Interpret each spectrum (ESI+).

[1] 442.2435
57.071[0.11] (C4H9+)
74.097[1.00]
114.092[0.23]
228.160[0.06] (C12H22NO3+)
245.185[0.03]
341.243[0.05]
Annotation: Best ion formula, uncertain: C22H36NO8+. This scan alone may not settle the call. RT = 321 s

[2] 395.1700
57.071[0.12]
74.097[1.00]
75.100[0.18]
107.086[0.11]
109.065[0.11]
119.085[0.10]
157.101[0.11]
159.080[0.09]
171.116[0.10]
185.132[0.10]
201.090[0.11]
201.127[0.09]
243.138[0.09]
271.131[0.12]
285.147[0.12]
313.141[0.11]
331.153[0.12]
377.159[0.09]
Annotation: Ion formula C20H27O8+; adduct and structure open. This scan alone may not settle the call. RT = 321 s

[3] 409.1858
57.071[0.15] (C4H9+)
74.097[1.00]
75.100[0.17]
109.065[0.18] (C7H9O+)
119.086[0.17] (C9H11+)
121.065[0.13] (C8H9O+)
159.081[0.13] (C11H11O+)
173.097[0.16] (C12H13O+)
215.108[0.14] (C14H15O2+)
217.861[0.26]
217.887[0.14]
225.127[0.15] (C16H17O+)
267.139[0.13] (C18H19O2+)
285.149[0.13] (C18H21O3+)
299.129[0.15] (C18H19O4+)
299.165[0.14] (C19H23O3+)
327.159[0.17]
345.171[0.21] (C20H25O5+)
Annotation: Best ion formula, uncertain: C21H29O8+. RT = 322 s

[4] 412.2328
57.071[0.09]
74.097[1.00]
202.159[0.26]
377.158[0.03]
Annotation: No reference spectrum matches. Formula candidates: C21H34NO7+ 0.70. Under C21H34NO7+: fragments: 202.159 C14H20N+, 57.071 C4H9+. RT = 322 s

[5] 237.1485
93.070[0.10] (C7H9+)
107.086[0.15] (C8H11+)
119.086[0.12] (C9H11+)
121.065[0.13] (C8H9O+)
131.085[0.10] (C10H11+)
135.080[0.15] (C9H11O+)
137.060[0.14] (C8H9O2+)
145.101[0.12] (C11H13+)
149.096[0.16] (C10H13O+)
151.075[0.12]
159.117[0.44] (C12H15+)
163.075[0.16] (C10H11O2+)
177.091[0.11] (C11H13O2+)
177.128[0.18] (C12H17O+)
181.086[0.33] (C10H13O3+)
191.107[0.17] (C12H15O2+)
219.138[0.13] (C14H19O2+)
237.148[1.00] (C14H21O3+ precursor)
Annotation: C14H21O3+; most likely C14H20O3 as [M+H]+. No structure assigned. RT = 326 s

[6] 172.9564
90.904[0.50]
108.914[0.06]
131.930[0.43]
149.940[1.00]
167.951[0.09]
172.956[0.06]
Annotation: Likely inorganic or metal-containing ion. RT = 327 s

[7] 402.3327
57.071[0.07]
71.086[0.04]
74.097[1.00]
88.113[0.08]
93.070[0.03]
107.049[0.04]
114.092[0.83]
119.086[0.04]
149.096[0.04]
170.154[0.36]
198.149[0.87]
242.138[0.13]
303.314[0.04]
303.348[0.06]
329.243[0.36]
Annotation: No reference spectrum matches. Formula candidates: C21H44N3O4+ 0.24. By mass alone: 170.154 C10H20NO+, 114.092 C6H12NO+, 88.113 C5H14N+, 74.097 C4H12N+. RT = 327 s

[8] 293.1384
107.086[0.67] (C8H11+)
119.086[0.51] (C9H11+)
135.080[0.48] (C9H11O+)
145.101[0.59] (C11H13+)
153.091[0.78] (C9H13O2+)
157.101[0.44] (C12H13+)
159.116[0.81] (C12H15+)
173.096[0.51] (C12H13O+)
173.132[0.53] (C13H17+)
187.112[0.69] (C13H15O+)
201.127[0.66] (C14H17O+)
205.122[0.50] (C13H17O2+)
218.169[1.00]
219.138[0.52] (C14H19O2+)
229.122[0.89]
233.117[0.44] (C14H17O3+)
247.132[0.87]
275.127[0.68]
Annotation: C16H21O5+; most likely C16H20O5 as [M+H]+. No structure assigned. RT = 333 s

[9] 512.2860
57.071[0.11] (C4H9+)
74.097[1.00] (C4H12N+)
218.975[0.11]
Annotation: Best ion formula, uncertain: C26H42NO9+. Another ion of the same compound would help confirm this. RT = 335 s

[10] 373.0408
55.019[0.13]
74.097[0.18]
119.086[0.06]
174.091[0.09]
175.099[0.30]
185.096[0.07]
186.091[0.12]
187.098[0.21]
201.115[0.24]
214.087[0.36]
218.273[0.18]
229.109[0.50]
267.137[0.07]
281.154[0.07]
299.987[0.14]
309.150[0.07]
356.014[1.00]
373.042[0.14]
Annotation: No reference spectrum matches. No formula scored well. Mass differences fit NH3 to 356.014. By mass alone: 119.086 C9H11+, 74.097 C4H12N+. RT = 339 s

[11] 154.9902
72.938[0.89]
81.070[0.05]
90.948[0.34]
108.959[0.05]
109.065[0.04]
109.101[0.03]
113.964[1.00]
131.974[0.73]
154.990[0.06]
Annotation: Likely inorganic or metal-containing ion. RT = 343 s

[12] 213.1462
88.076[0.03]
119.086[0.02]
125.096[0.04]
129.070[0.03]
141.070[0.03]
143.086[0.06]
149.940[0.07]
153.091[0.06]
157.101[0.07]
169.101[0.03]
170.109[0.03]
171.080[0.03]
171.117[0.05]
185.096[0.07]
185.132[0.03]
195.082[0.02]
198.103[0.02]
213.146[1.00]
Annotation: Ion formula C10H22NaO3+; adduct and structure open. Another ion of the same compound would help confirm this. RT = 348 s

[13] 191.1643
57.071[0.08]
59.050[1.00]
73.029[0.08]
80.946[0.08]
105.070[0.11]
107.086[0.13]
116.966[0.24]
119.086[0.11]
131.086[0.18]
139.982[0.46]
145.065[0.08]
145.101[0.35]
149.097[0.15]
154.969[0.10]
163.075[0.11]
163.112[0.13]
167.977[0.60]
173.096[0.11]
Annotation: C10H23O3+; most likely C10H22O3 as [M+H]+. No structure assigned. Some main peaks are unassigned, so the spectrum may be mixed. RT = 349 s

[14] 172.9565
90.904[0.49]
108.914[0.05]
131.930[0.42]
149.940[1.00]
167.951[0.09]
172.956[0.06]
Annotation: Likely inorganic or metal-containing ion. RT = 349 s

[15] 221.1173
83.050[0.23] (C5H7O+)
85.029[0.39] (C4H5O2+)
105.070[0.09] (C8H9+)
110.060[0.09]
112.022[0.71]
119.085[0.11] (C9H11+)
133.101[0.16] (C10H13+)
137.096[0.24] (C9H13O+)
147.081[0.06] (C10H11O+)
147.117[0.07] (C11H15+)
161.060[0.10] (C10H9O2+)
161.096[1.00] (C11H13O+)
163.075[0.17] (C10H11O2+)
165.055[0.40] (C9H9O3+)
175.112[0.16] (C12H15O+)
179.107[0.10] (C11H15O2+)
203.107[0.43] (C13H15O2+)
221.114[0.27]
Annotation: C13H17O3+; most likely C13H16O3 as [M+H]+. No structure assigned. RT = 350 s

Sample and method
Source given for the study: environmental samples
MS platform: Q Exactive
Preparation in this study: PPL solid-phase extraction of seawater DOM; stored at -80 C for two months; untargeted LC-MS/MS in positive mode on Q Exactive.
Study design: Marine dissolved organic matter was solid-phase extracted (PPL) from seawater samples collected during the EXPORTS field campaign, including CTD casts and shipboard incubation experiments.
Sample metadata: method: LC-MS/MS positive mode, Q Exactive; setting: shipboard incubation experiment; material: seawater dissolved organic matter (PPL extract)
Dataset: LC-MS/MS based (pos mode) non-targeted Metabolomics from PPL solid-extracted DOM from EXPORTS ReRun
Keywords: dom, EXPORTS, Marine Metabolomics
MassIVE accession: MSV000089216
